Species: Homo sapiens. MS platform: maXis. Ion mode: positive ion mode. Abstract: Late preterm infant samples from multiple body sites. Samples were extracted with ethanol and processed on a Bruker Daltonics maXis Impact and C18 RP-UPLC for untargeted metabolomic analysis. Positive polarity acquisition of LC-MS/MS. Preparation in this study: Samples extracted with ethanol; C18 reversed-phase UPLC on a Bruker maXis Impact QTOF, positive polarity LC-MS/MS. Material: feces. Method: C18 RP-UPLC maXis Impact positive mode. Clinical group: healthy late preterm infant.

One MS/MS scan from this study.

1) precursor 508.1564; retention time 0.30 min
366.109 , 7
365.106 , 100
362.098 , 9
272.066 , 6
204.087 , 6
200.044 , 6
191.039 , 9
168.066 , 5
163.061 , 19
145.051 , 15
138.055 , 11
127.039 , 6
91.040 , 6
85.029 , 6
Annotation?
Formula candidates: C22H26N3O11+ (score 0.16, explains 100%).
